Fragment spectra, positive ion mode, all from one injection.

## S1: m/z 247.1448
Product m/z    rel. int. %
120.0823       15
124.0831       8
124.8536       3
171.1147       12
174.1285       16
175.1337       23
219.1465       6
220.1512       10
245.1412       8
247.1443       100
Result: Composition C14H19N2O2+; not identified further. A better scan would help confirm this. Confidence 0.91. Retention time: 188 s.
Peak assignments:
219.1465: C13H19N2O+
174.1285: C12H16N+
171.1147: C13H15+

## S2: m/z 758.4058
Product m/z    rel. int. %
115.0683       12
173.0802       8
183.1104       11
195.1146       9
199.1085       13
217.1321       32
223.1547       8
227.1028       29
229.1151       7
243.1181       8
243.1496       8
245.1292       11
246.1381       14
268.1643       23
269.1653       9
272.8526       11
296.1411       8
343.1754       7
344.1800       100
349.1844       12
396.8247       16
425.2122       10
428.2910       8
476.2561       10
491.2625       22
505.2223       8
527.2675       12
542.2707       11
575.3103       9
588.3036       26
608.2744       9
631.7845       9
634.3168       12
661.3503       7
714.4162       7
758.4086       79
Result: Ion C37H56N7O10+, likely [M+H]+ of C37H55N7O10; structure open. A better scan would help confirm this. Confidence 0.79. Retention time: 191 s.
Chance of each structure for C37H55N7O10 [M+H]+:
CC(NC(=O)C(N)C(C)C)C(=O)N1CCCC1C(=O)NC(Cc1ccccc1)C(=O)N1CCCC1C(=O)NC(CCC(=O)O)C(=O)NC(C(=O)O)C(C)C (in silico), p=16%
something else, p=84%
Peak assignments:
758.4086: C37H56N7O10+ precursor
714.4162: C36H56N7O8+
661.3503: C32H49N6O9+
268.1643: C13H22N3O3+
243.1496: C15H19N2O+
217.1321: C13H17N2O+
199.1085: C9H15N2O3+
195.1146: C15H15+

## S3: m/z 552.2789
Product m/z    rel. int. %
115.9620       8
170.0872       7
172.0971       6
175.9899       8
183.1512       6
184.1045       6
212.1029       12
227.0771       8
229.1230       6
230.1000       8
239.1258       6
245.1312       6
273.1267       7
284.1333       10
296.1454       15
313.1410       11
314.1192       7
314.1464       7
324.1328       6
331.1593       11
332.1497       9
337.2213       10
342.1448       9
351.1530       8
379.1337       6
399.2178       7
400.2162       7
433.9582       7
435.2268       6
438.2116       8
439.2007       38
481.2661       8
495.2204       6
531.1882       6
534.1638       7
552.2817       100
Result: [M+Na]+ of C27H39N5O6; a weak lead is CCC(C)C(NC(=O)C1CCCN1C(=O)C(Cc1ccccc1)NC(=O)C1CCCN1C(=O)CN)C(=O)O or something close to it. A better scan would help confirm this. Confidence 0.51. Retention time: 194 s.
Chance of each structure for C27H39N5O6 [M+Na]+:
CCC(C)C(NC(=O)C1CCCN1C(=O)C(Cc1ccccc1)NC(=O)C1CCCN1C(=O)CN)C(=O)O, p=39%
CC(C)CC(NC(=O)C1CCCN1C(=O)C(Cc1ccccc1)NC(=O)C1CCCN1C(=O)CN)C(=O)O, p=9%
something else, p=52%
Peak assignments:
552.2817: C27H39N5NaO6+ precursor
495.2204: C24H32N4NaO6+
481.2661: C26H38N2NaO5+
379.1337: C18H20N4NaO4+
314.1192: C13H17N5NaO3+
229.1230: C15H17O2+
172.0971: C8H14NO3+

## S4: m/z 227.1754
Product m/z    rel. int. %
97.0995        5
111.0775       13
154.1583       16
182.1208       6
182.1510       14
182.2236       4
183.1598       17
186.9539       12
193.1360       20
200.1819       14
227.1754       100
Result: Composition C12H23N2O2+; not identified further. A better scan would help confirm this. Retention time: 204 s.

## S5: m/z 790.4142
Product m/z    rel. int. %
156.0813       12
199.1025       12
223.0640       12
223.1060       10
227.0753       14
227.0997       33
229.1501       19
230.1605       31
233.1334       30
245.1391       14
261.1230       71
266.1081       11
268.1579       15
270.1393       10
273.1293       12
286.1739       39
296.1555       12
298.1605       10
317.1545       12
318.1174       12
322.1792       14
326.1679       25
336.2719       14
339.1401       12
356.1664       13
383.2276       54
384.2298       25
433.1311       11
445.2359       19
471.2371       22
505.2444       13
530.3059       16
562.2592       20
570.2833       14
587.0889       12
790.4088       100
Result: [M+H]+ of C41H55N7O9; a weak lead is CCC(C)C(NC(=O)C1CCCN1C(=O)CNC(=O)C1CCCN1C(=O)C(Cc1ccccc1)NC(=O)C1CCCN1C(=O)C(N)Cc1ccc(O)cc1)C(=O)O or something close to it. Confidence 0.68. Retention time: 206 s.
Chance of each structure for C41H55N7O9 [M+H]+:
CCC(C)C(NC(=O)C1CCCN1C(=O)CNC(=O)C1CCCN1C(=O)C(Cc1ccccc1)NC(=O)C1CCCN1C(=O)C(N)Cc1ccc(O)cc1)C(=O)O, p=68%
something else, p=32%
Peak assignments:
790.4088: C41H56N7O9+ precursor
296.1555: C9H22N5O6+
270.1393: C7H20N5O6+
268.1579: C8H22N5O5+
266.1081: C7H16N5O6+
261.1230: C14H17N2O3+
230.1605: C9H20N5O2+
223.1060: C11H15N2O3+
199.1025: C4H15N4O5+
156.0813: C11H10N+

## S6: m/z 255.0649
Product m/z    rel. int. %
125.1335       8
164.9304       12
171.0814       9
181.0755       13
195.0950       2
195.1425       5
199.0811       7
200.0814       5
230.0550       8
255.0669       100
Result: Ion formula probably C15H11O4+. A better scan would help confirm this. Retention time: 206 s.

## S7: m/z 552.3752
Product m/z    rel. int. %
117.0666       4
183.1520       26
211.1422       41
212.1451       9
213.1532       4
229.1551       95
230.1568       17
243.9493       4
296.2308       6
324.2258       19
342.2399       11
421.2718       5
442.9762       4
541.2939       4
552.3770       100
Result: Ion C28H50N5O6+, likely [M+H]+ of C28H49N5O6; structure open. Confidence 0.78. Retention time: 212 s.
Chance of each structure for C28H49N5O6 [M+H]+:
CC(C)CC(N)C(=O)N1CCCC1C(=O)NC(CC(C)C)C(=O)N1CCCC1C(=O)NC(CC(C)C)C(=O)O, p=15%
CCC(C)C(N)C(=O)N1CCCC1C(=O)NC(C(=O)N1CCCC1C(=O)NC(C(=O)O)C(C)CC)C(C)CC (in silico), p=3%
something else, p=82%
Peak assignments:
552.3770: C28H50N5O6+ precursor
229.1551: C11H21N2O3+
211.1422: C11H19N2O2+
117.0666: C4H9N2O2+

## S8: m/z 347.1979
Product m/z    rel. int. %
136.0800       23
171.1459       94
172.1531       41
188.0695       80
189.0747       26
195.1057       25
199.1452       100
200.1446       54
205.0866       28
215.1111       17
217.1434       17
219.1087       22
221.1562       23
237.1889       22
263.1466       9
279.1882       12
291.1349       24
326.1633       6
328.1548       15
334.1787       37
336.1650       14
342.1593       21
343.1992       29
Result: Neutral losses: C4H8 to 291.1349. By mass alone: 172.1531 C7H18N5+. Retention time: 212 s.

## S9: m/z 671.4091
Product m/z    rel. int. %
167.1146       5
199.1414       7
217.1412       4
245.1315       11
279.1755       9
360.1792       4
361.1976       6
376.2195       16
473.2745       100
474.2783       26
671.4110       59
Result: [M+H]+ of C35H54N6O7; a weak lead is CC(C)CC(NC(=O)C(Cc1ccccc1)NC(=O)C1CCCN1C(=O)C1CCCN1C(=O)C(NC(=O)C(N)C(C)C)C(C)C)C(=O)O or something close to it. Likely class: Polypeptides. Confidence 0.54. Retention time: 218 s.
Chance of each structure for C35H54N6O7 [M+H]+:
CC(C)CC(NC(=O)C(Cc1ccccc1)NC(=O)C1CCCN1C(=O)C1CCCN1C(=O)C(NC(=O)C(N)C(C)C)C(C)C)C(=O)O, p=54%
CCC(C)C(NC(=O)C(Cc1ccccc1)NC(=O)C1CCCN1C(=O)C1CCCN1C(=O)C(NC(=O)C(N)C(C)C)C(C)C)C(=O)O (in silico), p=5%
something else, p=41%
Peak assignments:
671.4110: C35H55N6O7+ precursor
245.1315: C19H17+
167.1146: C4H15N4O3+

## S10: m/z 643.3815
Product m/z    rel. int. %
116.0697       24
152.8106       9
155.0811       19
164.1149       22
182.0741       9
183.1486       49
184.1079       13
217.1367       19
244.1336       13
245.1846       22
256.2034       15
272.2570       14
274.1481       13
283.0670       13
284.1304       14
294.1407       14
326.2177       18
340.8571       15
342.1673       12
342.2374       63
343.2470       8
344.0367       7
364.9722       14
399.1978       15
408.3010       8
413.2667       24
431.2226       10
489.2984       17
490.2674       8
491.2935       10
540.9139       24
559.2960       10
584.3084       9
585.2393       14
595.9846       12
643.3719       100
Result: Neutral losses: C3H9N to 584.3084. By mass alone: 116.0697 C5H10NO2+. Retention time: 218 s.

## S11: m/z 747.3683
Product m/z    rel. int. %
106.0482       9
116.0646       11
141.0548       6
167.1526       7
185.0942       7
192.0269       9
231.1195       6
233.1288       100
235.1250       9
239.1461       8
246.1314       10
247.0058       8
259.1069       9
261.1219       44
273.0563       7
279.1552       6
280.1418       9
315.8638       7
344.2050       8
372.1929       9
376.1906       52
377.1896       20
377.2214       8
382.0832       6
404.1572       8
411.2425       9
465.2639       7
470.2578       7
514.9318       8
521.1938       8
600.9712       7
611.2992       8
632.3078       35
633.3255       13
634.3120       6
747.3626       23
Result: Ion C39H51N6O9+, likely [M+H]+ of C39H50N6O9; structure open. Likely class: Polypeptides. A better scan would help confirm this. Confidence 0.89. Retention time: 224 s.
Chance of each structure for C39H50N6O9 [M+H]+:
CC(C)CC(NC(=O)C(Cc1ccccc1)NC(=O)C1CCC(=O)N1)C(=O)N1CCCC1C(=O)NC(Cc1ccc(O)cc1)C(=O)N1CCCC1C(=O)O (in silico), p=14%
something else, p=86%
Peak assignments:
747.3626: C39H51N6O9+ precursor
632.3078: C34H42N5O7+
376.1906: C24H26NO3+
261.1219: C14H17N2O3+
259.1069: C14H15N2O3+
233.1288: C13H17N2O2+
185.0942: C13H13O+
167.1526: C10H19N2+
141.0548: C7H9O3+

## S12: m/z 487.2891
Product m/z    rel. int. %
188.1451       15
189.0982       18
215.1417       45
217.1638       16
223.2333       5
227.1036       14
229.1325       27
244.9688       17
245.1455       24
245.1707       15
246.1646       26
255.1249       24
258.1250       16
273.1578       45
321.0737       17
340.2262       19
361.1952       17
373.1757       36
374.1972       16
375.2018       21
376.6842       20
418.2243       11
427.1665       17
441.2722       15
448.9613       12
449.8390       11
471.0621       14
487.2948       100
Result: Ion formula probably C26H39N4O5+. A better scan would help confirm this. Confidence 0.74. Retention time: 225 s.
Peak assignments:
487.2948: C26H39N4O5+ precursor
374.1972: C21H28NO5+
373.1757: C20H25N2O5+
340.2262: C22H30NO2+
255.1249: C14H15N4O+
229.1325: C14H17N2O+
217.1638: C9H21N4O2+
215.1417: C15H19O+
189.0982: C6H13N4O3+

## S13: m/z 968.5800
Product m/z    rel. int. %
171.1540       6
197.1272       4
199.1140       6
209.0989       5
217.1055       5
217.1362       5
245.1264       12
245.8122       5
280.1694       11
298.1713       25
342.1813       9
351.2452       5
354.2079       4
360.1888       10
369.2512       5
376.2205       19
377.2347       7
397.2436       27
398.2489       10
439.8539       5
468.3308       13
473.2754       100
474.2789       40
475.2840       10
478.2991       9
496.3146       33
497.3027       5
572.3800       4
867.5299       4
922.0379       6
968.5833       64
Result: Ion C49H78N9O11+, likely [M+H]+ of C49H77N9O11; structure open. Likely class: Polypeptides. Confidence 0.87. Retention time: 231 s.
Chance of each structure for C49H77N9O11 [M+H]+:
CC(C)CC(NC(=O)C(Cc1ccccc1)NC(=O)C1CCCN1C(=O)C1CCCN1C(=O)C(NC(=O)C(NC(=O)C(NC(=O)C1CCCN1C(=O)C(N)C(C)O)C(C)C)C(C)C)C(C)C)C(=O)O, p=38%
something else, p=62%
Peak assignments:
968.5833: C49H78N9O11+ precursor
867.5299: C45H71N8O9+

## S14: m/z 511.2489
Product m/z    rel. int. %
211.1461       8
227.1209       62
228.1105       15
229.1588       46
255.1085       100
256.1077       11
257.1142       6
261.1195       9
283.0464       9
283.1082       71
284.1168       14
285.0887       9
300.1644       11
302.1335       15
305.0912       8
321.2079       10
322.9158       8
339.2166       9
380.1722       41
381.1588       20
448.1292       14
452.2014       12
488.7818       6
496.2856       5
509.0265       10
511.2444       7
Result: Ion C27H35N4O6+, likely [M+H]+ of C27H34N4O6; structure open. A better scan would help confirm this. Confidence 0.87. Retention time: 233 s.
Peak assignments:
452.2014: C26H30NO6+
381.1588: C25H21N2O2+
380.1722: C25H22N3O+
305.0912: C18H13N2O3+
302.1335: C12H20N3O6+
285.0887: C15H13N2O4+
283.1082: C16H15N2O3+
283.0464: C13H7N4O4+
256.1077: C14H14N3O2+
255.1085: C10H15N4O4+
229.1588: C16H21O+
228.1105: C13H14N3O+
227.1209: C7H19N2O6+
211.1461: C16H19+

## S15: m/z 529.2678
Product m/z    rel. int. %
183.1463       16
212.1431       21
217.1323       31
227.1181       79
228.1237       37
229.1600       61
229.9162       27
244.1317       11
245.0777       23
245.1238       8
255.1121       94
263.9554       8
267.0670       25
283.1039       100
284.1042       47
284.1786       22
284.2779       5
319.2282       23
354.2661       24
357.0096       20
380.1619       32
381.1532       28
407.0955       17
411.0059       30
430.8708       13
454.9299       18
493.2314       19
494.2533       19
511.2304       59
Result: Ion formula probably C27H37N4O7+. Another ion of the same compound would help confirm this. Confidence 0.56. Retention time: 234 s.
Peak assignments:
381.1532: C20H21N4O4+
284.1786: C10H26N3O6+
255.1121: C15H15N2O2+
245.1238: C9H17N4O4+
244.1317: C15H18NO2+
229.1600: C16H21O+
227.1181: C14H15N2O+
217.1323: C13H17N2O+
212.1431: C15H18N+

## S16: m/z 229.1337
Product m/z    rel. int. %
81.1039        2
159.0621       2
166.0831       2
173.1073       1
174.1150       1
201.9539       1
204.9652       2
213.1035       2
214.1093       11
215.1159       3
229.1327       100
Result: Ion formula probably C14H17N2O+. Confidence 0.51. Retention time: 244 s.
Chance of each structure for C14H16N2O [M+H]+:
7-methoxy-1,2,3,4-tetrahydroacridin-9-amine, COc1ccc2nc3c(c(N)c2c1)CCCC3, p=20%
8-propan-2-yl-3,4-dihydro-2H-pyrido[4,3-h][1,4]benzoxazine, CC(C)c1cc2ccc3c(c2cn1)OCCN3, p=3%
something else, p=77%
Peak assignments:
229.1327: C14H17N2O+ precursor
215.1159: C13H15N2O+
213.1035: C13H13N2O+
173.1073: C11H13N2+

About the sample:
Source: Staphylococcus aureus
Instrument: maXis
This injection: material: bacterial isolate extract; extract: ethyl acetate/methanol 50/50, SPE Oasis HLB; clinical group: atopic dermatitis
Study: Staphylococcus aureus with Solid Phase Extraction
